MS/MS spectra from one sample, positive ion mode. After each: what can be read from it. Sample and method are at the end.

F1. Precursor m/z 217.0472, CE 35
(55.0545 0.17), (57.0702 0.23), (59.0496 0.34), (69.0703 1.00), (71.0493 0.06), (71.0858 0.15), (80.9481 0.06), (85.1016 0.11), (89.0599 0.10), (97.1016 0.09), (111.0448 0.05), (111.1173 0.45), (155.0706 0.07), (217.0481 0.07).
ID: Small ions: 111.0448 C6H7O2+, 89.0599 C4H9O2+, 71.0493 C4H7O+, 59.0496 C3H7O+, 57.0702 C4H9+, 55.0545 C4H7+. No confident formula. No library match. RT = 507 s

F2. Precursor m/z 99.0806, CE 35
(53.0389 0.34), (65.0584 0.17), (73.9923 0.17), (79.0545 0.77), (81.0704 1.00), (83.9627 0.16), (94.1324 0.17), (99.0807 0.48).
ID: Likely formula C6H10O ([M+H]+, ion C6H11O+). RT = 479 s

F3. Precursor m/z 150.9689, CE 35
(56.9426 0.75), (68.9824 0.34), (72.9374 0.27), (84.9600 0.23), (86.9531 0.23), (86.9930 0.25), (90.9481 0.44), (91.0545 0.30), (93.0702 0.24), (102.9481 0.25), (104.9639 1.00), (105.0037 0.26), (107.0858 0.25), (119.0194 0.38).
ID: Mass differences fit CH2O2 to 104.9639, C2H4O2 to 90.9481, CH2O2 + H2O to 86.9531. No confident formula. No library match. RT = 499 s

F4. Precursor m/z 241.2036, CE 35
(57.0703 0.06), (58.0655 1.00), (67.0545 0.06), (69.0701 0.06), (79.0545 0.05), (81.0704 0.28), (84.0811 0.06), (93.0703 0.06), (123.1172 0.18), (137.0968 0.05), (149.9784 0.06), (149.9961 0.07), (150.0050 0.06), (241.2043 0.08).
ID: Small ions: 84.0811 C5H10N+, 58.0655 C3H8N+. No confident formula. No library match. RT = 493 s

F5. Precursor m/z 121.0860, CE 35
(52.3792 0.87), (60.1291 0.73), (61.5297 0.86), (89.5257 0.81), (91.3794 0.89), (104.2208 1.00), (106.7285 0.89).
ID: Tentative composition C5H13O3+. This scan alone may not settle the call. Much of the strong signal is not assigned to this ion. RT = 497 s

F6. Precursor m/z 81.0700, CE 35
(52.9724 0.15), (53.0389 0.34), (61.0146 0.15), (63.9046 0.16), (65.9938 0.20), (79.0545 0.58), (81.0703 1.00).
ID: Composition C6H9+; not identified further. This scan alone may not settle the call. RT = 512 s

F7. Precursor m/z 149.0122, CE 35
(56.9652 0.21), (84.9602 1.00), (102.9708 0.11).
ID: Likely calcium adduct ion: CaC3H9O4+. (p = 0.96). RT = 493 s

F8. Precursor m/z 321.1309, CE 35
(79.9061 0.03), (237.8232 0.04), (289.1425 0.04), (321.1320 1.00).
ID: Tentative composition C15H22NaO6+. This scan alone may not settle the call. RT = 489 s

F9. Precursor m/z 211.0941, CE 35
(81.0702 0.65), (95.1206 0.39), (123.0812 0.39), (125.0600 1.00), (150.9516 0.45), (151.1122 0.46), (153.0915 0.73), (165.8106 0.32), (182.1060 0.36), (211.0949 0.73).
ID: Tentative composition C9H16NaO4+. This scan alone may not settle the call. (p = 0.76). RT = 503 s.
Peak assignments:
81.0702 C6H9+
123.0812 C8H11O+
125.0600 C7H9O2+
153.0915 C9H13O2+
211.0949 precursor
Structure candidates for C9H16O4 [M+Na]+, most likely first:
Azelaic acid, O=C(O)CCCCCCCC(=O)O, p=0.15
other, p=0.85

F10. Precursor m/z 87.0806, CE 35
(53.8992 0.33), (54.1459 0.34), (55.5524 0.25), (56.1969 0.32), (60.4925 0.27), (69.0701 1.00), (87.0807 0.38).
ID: Composition C5H11O+; not identified further. This scan alone may not settle the call. Much of the strong signal is not assigned to this ion. RT = 500 s

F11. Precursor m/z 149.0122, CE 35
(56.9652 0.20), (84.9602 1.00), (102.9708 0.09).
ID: Likely calcium adduct ion: CaC3H9O4+. (p = 0.96). RT = 514 s

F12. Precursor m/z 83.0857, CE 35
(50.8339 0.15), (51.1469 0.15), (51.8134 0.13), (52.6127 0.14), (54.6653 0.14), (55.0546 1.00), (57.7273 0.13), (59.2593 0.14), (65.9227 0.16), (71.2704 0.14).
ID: Composition C6H11+; not identified further. This scan alone may not settle the call. Much of the strong signal is not assigned to this ion. RT = 518 s

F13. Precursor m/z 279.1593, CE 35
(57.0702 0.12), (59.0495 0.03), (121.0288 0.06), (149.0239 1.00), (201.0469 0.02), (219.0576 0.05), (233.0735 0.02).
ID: Likely Dibutyl phthalate, CCCCOC(=O)c1ccccc1C(=O)OCCCC or a close isomer (C16H22O4, [M+H]+). Likely class: Benzene and substituted derivatives. (p = 0.81). RT = 505 s.
Peak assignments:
57.0702 C4H9+
121.0288 C7H5O2+
149.0239 C8H5O3+
Structure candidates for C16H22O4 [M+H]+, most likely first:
Dibutyl phthalate, CCCCOC(=O)c1ccccc1C(=O)OCCCC, p=0.81
Diisobutyl phthalate, CC(C)COC(=O)c1ccccc1C(=O)OCC(C)C, p=0.06
other, p=0.13

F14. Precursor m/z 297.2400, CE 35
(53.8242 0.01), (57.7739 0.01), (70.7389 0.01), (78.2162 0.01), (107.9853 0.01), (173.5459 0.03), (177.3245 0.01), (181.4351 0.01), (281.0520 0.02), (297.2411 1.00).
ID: Reads as siloxane background ion. This scan alone may not settle the call. (p = 0.93). RT = 501 s

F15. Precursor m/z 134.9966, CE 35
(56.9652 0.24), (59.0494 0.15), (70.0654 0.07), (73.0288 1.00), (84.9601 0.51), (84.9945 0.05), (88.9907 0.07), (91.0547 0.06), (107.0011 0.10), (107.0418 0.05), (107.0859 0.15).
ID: Reads as metal adduct ion. This scan alone may not settle the call. (p = 0.83) The spectrum may be mixed. RT = 521 s

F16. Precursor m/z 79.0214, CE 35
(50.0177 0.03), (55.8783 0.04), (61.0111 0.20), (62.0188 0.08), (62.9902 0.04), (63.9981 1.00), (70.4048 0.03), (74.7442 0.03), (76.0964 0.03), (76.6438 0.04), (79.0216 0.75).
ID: Likely Dimethyl sulfoxide, C[S+](C)[O-] (C2H6OS, [M+H]+). This scan alone may not settle the call. (p = 0.84). RT = 498 s.
Peak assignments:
61.0111 C2H5S+
79.0216 precursor
Structure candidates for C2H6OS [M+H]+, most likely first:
Dimethyl sulfoxide, C[S+](C)[O-], p=0.84
other, p=0.16

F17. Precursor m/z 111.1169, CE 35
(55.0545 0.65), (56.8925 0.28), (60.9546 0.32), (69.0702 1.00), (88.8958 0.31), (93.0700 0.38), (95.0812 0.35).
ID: Composition C8H15+; not identified further. This scan alone may not settle the call. (p = 0.98). RT = 497 s.
Peak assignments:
55.0545 C4H7+
69.0702 C5H9+

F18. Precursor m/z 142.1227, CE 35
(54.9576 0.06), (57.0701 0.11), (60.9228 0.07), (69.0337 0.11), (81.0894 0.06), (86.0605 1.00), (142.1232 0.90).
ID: Likely formula C8H15NO ([M+H]+, ion C8H16NO+). (p = 0.82). RT = 494 s.
Peak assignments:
57.0701 C4H9+
69.0337 C4H5O+
86.0605 C4H8NO+
142.1232 precursor
Structure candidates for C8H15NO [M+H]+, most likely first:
1-(2-methylpropyl)pyrrolidin-2-one, CC(C)CN1CCCC1=O, p=0.10
1-butylpyrrolidin-2-one, CCCCN1CCCC1=O, p=0.09
other, p=0.81

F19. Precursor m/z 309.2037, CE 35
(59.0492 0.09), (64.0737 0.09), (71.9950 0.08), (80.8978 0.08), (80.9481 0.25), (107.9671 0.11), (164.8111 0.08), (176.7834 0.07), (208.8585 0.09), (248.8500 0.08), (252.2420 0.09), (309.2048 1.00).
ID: Composition C16H30NaO4+; not identified further. This ion alone may not settle the call. RT = 495 s

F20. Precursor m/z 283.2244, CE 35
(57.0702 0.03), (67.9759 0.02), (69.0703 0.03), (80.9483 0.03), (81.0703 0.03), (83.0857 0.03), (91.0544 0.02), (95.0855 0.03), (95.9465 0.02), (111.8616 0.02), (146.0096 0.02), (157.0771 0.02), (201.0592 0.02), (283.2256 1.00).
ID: Composition C15H32NaO3+; not identified further. This ion alone may not settle the call. RT = 510 s

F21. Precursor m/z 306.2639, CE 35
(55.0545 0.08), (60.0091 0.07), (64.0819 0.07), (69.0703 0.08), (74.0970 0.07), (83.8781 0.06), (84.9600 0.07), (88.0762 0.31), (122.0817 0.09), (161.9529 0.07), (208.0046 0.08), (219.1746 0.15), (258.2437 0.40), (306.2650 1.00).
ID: Tentative composition C16H36NO4+. (p = 0.60). RT = 513 s.
Peak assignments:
55.0545 C4H7+
60.0091 CH2NO2+
69.0703 C5H9+
74.0970 C4H12N+
88.0762 C4H10NO+
122.0817 C4H12NO3+
258.2437 C15H32NO2+
306.2650 precursor

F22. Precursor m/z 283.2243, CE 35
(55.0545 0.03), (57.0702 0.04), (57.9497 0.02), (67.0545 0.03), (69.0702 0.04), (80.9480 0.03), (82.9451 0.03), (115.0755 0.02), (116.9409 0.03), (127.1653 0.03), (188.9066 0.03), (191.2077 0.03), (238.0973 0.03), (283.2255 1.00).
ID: Composition C15H32NaO3+; not identified further. This ion alone may not settle the call. RT = 483 s

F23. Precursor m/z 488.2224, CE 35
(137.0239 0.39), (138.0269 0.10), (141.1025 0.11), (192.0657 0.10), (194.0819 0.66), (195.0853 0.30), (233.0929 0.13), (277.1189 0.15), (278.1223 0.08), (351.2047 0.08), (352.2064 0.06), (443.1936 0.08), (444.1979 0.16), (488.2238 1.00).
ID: Likely formula C24H30N4O7 ([M+H]+, ion C24H31N4O7+). What was isolated is the M+1 isotope of that ion. (p = 0.90). RT = 487 s

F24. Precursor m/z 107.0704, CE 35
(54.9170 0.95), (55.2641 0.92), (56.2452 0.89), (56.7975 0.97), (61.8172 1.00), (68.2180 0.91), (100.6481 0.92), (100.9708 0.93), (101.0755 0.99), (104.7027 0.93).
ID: Tentative composition C4H11O3+. Much of the strong signal is not assigned to this ion. RT = 499 s

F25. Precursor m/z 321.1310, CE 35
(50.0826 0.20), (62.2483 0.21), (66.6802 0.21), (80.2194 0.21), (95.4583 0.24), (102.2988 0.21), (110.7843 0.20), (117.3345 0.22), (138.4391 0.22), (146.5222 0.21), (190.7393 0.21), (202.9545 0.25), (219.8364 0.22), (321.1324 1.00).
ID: Tentative composition C15H22NaO6+. This scan alone may not settle the call. Much of the strong signal is not assigned to this ion. RT = 495 s

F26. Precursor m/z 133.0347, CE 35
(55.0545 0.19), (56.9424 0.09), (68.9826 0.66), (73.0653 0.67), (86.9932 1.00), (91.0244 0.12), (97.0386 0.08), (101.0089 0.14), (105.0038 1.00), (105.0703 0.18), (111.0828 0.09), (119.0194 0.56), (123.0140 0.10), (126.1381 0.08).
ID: Likely magnesium adduct ion: MgC3H9O4+. (p = 0.97) The spectrum may be mixed. RT = 512 s

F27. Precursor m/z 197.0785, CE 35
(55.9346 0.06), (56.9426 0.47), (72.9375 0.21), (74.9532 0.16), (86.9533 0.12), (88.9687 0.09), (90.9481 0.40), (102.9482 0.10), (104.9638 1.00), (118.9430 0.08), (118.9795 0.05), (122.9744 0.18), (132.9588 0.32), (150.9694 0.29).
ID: Reads as inorganic or metal-containing ion. (p = 0.80) The spectrum may be mixed. RT = 511 s

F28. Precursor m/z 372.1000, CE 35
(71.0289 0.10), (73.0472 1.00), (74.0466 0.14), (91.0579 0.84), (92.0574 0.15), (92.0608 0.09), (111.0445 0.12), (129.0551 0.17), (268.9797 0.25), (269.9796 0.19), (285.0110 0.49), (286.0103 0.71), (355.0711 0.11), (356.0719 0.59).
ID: Reads as metal adduct ion. This scan alone may not settle the call. (p = 0.91). RT = 483 s

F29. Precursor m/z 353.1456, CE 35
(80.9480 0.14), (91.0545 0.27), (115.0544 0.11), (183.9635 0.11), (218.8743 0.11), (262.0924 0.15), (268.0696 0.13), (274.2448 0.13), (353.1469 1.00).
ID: Tentative composition C25H22P+. RT = 506 s

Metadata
Organism: Vibrio cholerae
MS platform: Thermo Fusion Orbitrap
Material: bacterial cells
Strain: N16961 background
Method: rp pos
This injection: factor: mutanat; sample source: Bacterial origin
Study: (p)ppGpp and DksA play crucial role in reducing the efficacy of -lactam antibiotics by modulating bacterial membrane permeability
